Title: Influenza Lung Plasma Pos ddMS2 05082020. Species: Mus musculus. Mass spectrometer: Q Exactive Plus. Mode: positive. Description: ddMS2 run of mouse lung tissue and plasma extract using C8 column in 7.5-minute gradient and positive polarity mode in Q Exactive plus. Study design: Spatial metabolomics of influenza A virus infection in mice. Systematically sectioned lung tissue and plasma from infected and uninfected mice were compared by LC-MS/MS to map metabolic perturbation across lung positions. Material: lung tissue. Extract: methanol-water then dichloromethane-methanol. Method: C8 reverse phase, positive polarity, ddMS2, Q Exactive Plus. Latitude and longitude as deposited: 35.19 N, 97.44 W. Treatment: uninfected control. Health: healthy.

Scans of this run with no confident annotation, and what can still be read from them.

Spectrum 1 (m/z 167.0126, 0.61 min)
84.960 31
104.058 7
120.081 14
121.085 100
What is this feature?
Likely inorganic or metal-containing ion. A better scan would help confirm this.

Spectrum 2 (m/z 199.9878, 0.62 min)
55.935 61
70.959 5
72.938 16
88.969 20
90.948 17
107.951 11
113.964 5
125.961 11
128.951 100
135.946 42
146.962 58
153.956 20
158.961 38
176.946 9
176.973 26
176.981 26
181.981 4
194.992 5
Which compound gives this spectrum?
Likely inorganic or metal-containing ion.

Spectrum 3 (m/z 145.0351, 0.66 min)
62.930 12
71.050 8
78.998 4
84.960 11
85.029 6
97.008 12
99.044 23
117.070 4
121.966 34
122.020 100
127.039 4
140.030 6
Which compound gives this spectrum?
No annotation.

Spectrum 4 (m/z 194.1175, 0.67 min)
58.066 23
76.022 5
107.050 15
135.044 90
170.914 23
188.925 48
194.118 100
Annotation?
[M]+ of C11H16NO2; a weak lead is (4-carboxyphenyl)methyl-trimethylazanium, C[N+](C)(C)Cc1ccc(C(=O)O)cc1 or something close to it.
Peak formulas, by exact mass: 194.118 C11H16NO2+ (precursor); 135.044 C8H7O2+; 107.050 C7H7O+; 58.066 C3H8N+
Ranked candidates for C11H16NO2 [M]+: (4-carboxyphenyl)methyl-trimethylazanium, C[N+](C)(C)Cc1ccc(C(=O)O)cc1, p=45%; (3-carboxyphenyl)methyl-trimethylazanium, C[N+](C)(C)Cc1cccc(C(=O)O)c1, p=3%; not listed, p=52%

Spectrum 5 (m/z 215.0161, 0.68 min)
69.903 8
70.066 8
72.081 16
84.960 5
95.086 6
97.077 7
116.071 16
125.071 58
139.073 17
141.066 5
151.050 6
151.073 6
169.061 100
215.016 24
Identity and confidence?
Best ion formula, uncertain: C6H8NaO7+. Another ion of the same compound would help confirm this. Much of the strong signal is not assigned to this ion.

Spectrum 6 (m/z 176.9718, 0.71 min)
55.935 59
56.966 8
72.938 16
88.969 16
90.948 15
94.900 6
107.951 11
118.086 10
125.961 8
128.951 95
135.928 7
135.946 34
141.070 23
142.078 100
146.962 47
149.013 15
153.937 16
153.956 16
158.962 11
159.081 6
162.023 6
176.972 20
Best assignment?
Likely inorganic or metal-containing ion.

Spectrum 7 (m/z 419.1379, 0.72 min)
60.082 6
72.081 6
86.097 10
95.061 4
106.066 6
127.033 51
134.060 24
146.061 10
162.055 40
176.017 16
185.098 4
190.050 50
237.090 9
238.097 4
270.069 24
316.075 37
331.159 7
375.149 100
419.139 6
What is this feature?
Low-mass fragments fit 106.066 C7H8N+, 86.097 C5H12N+, 72.081 C4H10N+, 60.082 C3H10N+.

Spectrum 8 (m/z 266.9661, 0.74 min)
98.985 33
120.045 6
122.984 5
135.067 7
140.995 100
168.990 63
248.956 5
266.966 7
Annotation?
[M+H]+ of C3H8O10P2; best candidate, uncertain: 2,3-Bisphosphoglyceric acid, O=C(O)C(COP(=O)(O)O)OP(=O)(O)O. Class: Organic phosphonic acids and derivatives.
Peak formulas, by exact mass: 266.966 C3H9O10P2+ (precursor); 168.990 C3H6O6P+; 140.995 C2H6O5P+; 122.984 C2H4O4P+; 98.985 H4O4P+
Ranked candidates for C3H8O10P2 [M+H]+: 2,3-Bisphosphoglyceric acid, O=C(O)C(COP(=O)(O)O)OP(=O)(O)O, p=66%; 1,3-Bisphosphoglyceric acid, O=C(OP(=O)(O)O)C(O)COP(=O)(O)O, p=9%; (1,2-dihydroxy-3-oxo-3-phosphonooxypropyl)phosphonic acid, O=C(OP(=O)(O)O)C(O)C(O)P(=O)(O)O, p=3%; not listed, p=22%
